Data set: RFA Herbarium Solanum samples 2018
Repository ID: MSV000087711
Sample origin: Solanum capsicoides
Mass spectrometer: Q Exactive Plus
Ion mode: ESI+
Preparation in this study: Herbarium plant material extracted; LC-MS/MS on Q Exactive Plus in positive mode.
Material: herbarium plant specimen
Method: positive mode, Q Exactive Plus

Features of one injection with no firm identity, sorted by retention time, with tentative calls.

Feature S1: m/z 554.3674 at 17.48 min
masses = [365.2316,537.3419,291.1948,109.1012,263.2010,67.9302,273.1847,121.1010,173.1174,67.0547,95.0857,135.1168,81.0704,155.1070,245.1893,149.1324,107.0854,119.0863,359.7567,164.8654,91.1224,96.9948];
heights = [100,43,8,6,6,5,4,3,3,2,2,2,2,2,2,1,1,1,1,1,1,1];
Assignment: Ion formula probably C30H52NO8+.
Fragment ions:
- m/z 109.1012 C8H13+
- m/z 263.2010 C17H27O2+
- m/z 291.1948 C18H27O3+
- m/z 365.2316 C21H33O5+ (C9H19NO3 lost)
- m/z 537.3419 C30H49O8+ (NH3 lost)

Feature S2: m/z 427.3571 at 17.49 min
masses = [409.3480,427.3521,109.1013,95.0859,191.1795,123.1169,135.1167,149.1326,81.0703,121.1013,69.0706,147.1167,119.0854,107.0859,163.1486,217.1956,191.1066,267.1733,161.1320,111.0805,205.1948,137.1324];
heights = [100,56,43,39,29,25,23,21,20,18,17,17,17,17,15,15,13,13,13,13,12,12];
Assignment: Fragments with one fitting formula: 163.1486 C12H19+, 161.1320 C12H17+, 149.1326 C11H17+, 147.1167 C11H15+, 137.1324 C10H17+, 135.1167 C10H15+, 123.1169 C9H15+, 119.0854 C9H11+, 111.0805 C7H11O+, 109.1013 C8H13+, 107.0859 C8H11+, 95.0859 C7H11+, 81.0703 C6H9+.

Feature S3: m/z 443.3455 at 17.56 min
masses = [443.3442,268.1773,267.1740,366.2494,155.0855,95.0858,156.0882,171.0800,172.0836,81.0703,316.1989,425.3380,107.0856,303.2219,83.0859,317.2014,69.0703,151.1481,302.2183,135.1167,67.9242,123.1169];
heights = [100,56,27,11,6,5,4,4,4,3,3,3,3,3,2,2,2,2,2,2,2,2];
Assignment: Fragments with one fitting formula: 171.0800 C12H11O+, 155.0855 C12H11+, 95.0858 C7H11+, 81.0703 C6H9+.
